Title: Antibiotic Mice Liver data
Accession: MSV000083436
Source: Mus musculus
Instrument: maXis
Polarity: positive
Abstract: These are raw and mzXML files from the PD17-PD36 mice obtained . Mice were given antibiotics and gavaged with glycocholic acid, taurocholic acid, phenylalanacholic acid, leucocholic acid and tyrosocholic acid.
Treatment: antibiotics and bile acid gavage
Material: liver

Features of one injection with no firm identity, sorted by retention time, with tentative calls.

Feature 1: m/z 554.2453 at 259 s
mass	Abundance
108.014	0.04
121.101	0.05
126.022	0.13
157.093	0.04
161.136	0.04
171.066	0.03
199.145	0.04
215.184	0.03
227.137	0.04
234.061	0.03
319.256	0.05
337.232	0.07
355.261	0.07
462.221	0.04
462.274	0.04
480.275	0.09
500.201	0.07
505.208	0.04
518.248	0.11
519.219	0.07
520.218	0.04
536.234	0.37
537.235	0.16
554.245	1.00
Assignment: Mass differences fit H2O to 536.234. Small ions: 121.101 C9H13+.

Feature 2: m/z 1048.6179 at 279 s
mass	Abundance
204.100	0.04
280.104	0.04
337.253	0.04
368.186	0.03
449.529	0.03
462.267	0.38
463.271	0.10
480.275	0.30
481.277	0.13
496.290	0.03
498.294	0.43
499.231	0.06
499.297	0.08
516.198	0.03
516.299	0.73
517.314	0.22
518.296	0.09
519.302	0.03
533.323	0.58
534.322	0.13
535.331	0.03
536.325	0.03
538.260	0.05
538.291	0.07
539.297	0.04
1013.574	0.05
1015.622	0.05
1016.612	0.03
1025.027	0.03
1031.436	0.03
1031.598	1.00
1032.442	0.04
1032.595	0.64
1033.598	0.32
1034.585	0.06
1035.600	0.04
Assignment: Ion formula C52H94N3O14S2+; adduct and structure open. Class: Steroids and steroid derivatives. This ion alone may not settle the call.
Annotated peaks: m/z 1032.595 C52H92N2O14S2+•; m/z 1013.574 C52H89N2O13S2+ loss of H2O + NH3; m/z 204.100 C12H14NO2+

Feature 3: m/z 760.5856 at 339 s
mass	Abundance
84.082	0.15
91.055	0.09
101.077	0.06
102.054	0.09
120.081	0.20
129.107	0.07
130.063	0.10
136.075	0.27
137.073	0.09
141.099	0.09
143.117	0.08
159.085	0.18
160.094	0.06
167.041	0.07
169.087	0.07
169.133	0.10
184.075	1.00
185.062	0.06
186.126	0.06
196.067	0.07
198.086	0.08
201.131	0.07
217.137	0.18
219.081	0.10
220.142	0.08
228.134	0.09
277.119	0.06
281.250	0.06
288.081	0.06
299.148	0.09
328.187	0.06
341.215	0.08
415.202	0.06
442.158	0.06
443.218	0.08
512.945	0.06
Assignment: Likely the lipid PC 34:1 (C42H82NO8P, [M+H]+).
Annotated peaks: m/z 328.187 C13H31NO6P+; m/z 277.119 C12H22O5P+; m/z 186.126 C13H16N+; m/z 136.075 C8H10NO+; m/z 120.081 C8H10N+; m/z 102.054 C4H8NO2+

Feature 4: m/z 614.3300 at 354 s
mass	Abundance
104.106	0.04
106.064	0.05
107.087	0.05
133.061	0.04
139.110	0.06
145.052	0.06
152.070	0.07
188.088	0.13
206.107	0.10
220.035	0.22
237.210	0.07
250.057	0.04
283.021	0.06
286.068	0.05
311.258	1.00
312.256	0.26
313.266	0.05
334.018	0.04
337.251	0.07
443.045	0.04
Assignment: Best ion formula, uncertain: C27H53NO12P+.
Chance of each structure for C27H52NO12P [M+H]+: CCCCCCC=CCCCCCCCC(=O)OC(CO)COP(=O)(O)OCCNCC1(O)OCC(O)C(O)C1O (in silico) (0.09); CCCCCCC=CCCCCCCCC(=O)OCC(O)COP(=O)(O)OCCNCC1(O)OCC(O)C(O)C1O (in silico) (0.05); something else (0.86)
Annotated peaks: m/z 337.251 C24H33O+; m/z 311.258 C19H35O3+; m/z 286.068 C8H17NO8P+; m/z 283.021 C8H12O9P+; m/z 220.035 C7H11NO5P+; m/z 152.070 C8H10NO2+; m/z 106.064 C7H8N+

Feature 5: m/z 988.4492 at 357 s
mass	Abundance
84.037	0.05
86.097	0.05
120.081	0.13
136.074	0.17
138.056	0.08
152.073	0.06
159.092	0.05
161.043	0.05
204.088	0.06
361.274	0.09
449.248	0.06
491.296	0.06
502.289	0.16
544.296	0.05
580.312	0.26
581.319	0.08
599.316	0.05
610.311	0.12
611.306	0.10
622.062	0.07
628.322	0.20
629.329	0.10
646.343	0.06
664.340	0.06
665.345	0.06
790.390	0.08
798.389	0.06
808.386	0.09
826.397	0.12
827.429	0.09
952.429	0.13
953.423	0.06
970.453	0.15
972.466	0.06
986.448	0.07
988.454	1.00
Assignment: Mass differences fit 2 H2O to 952.429, C6H10O5 to 826.397, C6H12O6 to 808.386, C12H20O10 to 664.340. Small ions: 159.092 C10H11N2+. Often a marker: 159.092 (tryptophan immonium); isomers are possible.

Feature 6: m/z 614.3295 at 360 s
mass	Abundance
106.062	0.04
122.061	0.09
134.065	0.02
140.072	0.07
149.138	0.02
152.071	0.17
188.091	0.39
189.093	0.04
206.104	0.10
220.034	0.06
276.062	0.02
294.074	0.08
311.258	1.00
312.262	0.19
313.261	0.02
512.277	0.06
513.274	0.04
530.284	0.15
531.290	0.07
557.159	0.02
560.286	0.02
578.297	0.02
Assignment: Best ion formula, uncertain: C27H53NO12P+.
Chance of each structure for C27H52NO12P [M+H]+: CCCCCCC=CCCCCCCCC(=O)OCC(O)COP(=O)(O)OCCNCC1(O)OCC(O)C(O)C1O (in silico) (0.09); CCCCCCC=CCCCCCCCC(=O)OC(CO)COP(=O)(O)OCCNCC1(O)OCC(O)C(O)C1O (in silico) (0.04); something else (0.87)
Annotated peaks: m/z 531.290 C23H48O11P+ loss of C4H5NO; m/z 512.277 C26H43NO7P+; m/z 311.258 C19H35O3+; m/z 294.074 C17H12NO4+; m/z 188.091 C8H14NO4+; m/z 152.071 C8H10NO2+

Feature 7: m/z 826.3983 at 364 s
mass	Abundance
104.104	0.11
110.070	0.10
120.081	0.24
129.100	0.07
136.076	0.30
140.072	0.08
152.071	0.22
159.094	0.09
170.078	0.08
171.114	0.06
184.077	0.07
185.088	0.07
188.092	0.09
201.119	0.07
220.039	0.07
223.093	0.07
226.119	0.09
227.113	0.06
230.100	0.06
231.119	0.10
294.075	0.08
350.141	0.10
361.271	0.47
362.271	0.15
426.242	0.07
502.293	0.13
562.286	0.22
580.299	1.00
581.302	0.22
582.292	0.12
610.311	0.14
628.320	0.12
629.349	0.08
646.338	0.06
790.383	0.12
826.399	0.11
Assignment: Mass differences fit C12H20O10 to 502.293. Small ions: 152.071 C8H10NO2+, 136.076 C8H10NO+, 120.081 C8H10N+, 110.070 C5H8N3+. Often a marker: 136.076 (tyrosine immonium), 120.081 (phenylalanine immonium); isomers are possible.

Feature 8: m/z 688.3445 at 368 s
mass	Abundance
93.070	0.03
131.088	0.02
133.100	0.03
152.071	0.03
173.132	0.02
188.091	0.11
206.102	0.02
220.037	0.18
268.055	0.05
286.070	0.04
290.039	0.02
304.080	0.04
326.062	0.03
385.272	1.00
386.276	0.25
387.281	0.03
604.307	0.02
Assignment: Best ion formula, uncertain: C33H55NO12P+.
Chance of each structure for C33H54NO12P [M+H]+: CCC=CCC=CCC=CCC=CCC=CCC=CCCC(=O)OC(CO)COP(=O)(O)OCCNCC1(O)OCC(O)C(O)C1O (0.33); CCC=CCC=CCC=CCC=CCC=CCC=CCCC(=O)OCC(O)COP(=O)(O)OCCNCC1(O)OCC(O)C(O)C1O (0.14); something else (0.53)
Annotated peaks: m/z 385.272 C25H37O3+; m/z 304.080 C15H14NO6+; m/z 220.037 C7H11NO5P+; m/z 188.091 C8H14NO4+

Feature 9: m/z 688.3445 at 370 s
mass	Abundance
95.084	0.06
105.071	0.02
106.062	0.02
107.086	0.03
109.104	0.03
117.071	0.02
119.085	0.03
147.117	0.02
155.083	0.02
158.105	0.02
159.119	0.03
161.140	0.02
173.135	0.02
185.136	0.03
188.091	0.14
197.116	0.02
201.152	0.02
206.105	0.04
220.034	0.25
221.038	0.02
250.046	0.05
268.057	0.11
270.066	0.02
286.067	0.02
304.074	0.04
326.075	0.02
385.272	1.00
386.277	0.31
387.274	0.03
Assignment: Best ion formula, uncertain: C33H55NO12P+.
Chance of each structure for C33H54NO12P [M+H]+: CCC=CCC=CCC=CCC=CCC=CCC=CCCC(=O)OC(CO)COP(=O)(O)OCCNCC1(O)OCC(O)C(O)C1O (0.33); CCC=CCC=CCC=CCC=CCC=CCC=CCCC(=O)OCC(O)COP(=O)(O)OCCNCC1(O)OCC(O)C(O)C1O (0.14); something else (0.53)
Annotated peaks: m/z 385.272 C25H37O3+; m/z 268.057 C8H15NO7P+; m/z 250.046 C8H13NO6P+; m/z 188.091 C8H14NO4+

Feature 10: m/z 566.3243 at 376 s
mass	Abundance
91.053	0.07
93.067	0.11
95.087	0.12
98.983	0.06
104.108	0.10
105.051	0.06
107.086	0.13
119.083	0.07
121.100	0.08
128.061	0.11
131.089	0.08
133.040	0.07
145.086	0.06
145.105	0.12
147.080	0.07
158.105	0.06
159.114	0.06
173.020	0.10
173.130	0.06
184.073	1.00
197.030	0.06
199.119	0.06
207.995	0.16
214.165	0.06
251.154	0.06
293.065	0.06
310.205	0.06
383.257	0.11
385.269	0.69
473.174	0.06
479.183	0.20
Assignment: Small ions: 121.100 C9H13+, 107.086 C8H11+.

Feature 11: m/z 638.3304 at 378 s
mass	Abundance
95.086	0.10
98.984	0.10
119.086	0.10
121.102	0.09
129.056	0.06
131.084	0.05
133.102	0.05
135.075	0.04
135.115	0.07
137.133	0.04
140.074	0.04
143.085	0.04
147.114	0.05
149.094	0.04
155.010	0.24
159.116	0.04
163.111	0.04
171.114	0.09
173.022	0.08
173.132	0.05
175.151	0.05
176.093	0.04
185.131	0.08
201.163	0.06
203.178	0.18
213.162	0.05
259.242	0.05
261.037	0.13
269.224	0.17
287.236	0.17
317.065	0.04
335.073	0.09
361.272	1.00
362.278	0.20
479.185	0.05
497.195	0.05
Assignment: Tentatively the lipid LPI 20:4 (C29H49O12P, [M+NH4]+).
Annotated peaks: m/z 361.272 C23H37O3+; m/z 335.073 C9H20O11P+; m/z 317.065 C16H13O7+; m/z 287.236 C20H31O+; m/z 261.037 C6H14O9P+; m/z 213.162 C16H21+; m/z 203.178 C15H23+; m/z 201.163 C15H21+; m/z 173.132 C13H17+; m/z 159.116 C12H15+; m/z 155.010 C3H8O5P+; m/z 137.133 C10H17+; m/z 131.084 C10H11+; m/z 119.086 C9H11+; m/z 98.984 H4O4P+; m/z 95.086 C7H11+

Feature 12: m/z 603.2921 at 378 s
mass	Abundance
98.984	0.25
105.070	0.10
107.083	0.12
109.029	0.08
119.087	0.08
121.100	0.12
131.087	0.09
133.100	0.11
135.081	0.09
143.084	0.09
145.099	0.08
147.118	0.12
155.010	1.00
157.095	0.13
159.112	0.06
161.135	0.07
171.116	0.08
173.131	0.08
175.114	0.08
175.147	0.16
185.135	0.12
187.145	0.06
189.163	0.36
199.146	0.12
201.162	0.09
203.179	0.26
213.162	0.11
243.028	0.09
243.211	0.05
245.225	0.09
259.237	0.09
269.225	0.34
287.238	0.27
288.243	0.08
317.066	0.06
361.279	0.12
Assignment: Best ion formula, uncertain: C29H48O11P+.
Annotated peaks: m/z 269.225 C20H29+; m/z 245.225 C18H29+; m/z 243.211 C18H27+; m/z 243.028 C13H7O5+; m/z 213.162 C16H21+; m/z 203.179 C15H23+; m/z 201.162 C15H21+; m/z 189.163 C14H21+; m/z 175.147 C13H19+; m/z 171.116 C13H15+; m/z 155.010 C3H8O5P+; m/z 143.084 C11H11+; m/z 135.081 C9H11O+; m/z 133.100 C10H13+; m/z 121.100 C9H13+; m/z 105.070 C8H9+; m/z 98.984 H4O4P+

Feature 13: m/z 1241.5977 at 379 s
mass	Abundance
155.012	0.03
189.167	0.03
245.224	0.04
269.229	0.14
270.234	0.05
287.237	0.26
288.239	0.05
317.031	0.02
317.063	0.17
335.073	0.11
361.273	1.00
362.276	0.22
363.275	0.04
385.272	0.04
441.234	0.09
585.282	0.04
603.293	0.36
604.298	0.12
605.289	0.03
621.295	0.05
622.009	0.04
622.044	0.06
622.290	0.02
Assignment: Best ion formula, uncertain: C58H99O24P2+. Class: Glycerophospholipids.
Annotated peaks: m/z 385.272 C25H37O3+; m/z 361.273 C23H37O3+; m/z 287.237 C20H31O+

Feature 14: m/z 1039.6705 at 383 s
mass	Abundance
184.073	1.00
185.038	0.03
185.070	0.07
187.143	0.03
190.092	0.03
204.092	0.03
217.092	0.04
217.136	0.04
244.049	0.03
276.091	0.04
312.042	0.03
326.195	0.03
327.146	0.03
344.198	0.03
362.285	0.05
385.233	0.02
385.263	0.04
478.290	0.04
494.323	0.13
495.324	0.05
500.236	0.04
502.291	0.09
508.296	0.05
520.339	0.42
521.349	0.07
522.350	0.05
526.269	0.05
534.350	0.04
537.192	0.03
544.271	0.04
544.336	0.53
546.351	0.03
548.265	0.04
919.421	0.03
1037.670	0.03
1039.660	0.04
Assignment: Best ion formula, uncertain: C52H101N2O14P2+. This scan alone may not settle the call.
Annotated peaks: m/z 1039.660 C52H101N2O14P2+ precursor; m/z 508.296 C31H43NO3P+; m/z 478.290 C23H45NO7P+; m/z 185.070 C11H9N2O+

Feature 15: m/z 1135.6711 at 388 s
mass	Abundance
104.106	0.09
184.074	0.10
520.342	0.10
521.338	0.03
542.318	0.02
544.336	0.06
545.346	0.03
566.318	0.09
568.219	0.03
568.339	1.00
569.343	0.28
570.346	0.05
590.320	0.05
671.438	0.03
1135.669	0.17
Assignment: Ion formula C60H101N2O14P2+; adduct and structure open. Some main peaks are unassigned, so the spectrum may be mixed.

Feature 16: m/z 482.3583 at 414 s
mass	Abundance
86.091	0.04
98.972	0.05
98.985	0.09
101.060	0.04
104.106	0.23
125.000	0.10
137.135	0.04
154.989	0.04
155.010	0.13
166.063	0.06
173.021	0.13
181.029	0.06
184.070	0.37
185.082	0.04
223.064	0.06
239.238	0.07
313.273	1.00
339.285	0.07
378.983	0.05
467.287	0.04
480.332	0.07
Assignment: Tentatively the lipid LPC O-16:0 (C24H52NO6P, [M+H]+). This scan alone may not settle the call.
Annotated peaks: m/z 313.273 C19H37O3+; m/z 173.021 C3H10O6P+; m/z 166.063 C5H13NO3P+; m/z 155.010 C3H8O5P+; m/z 125.000 C2H6O4P+; m/z 104.106 C5H14NO+; m/z 101.060 C5H9O2+
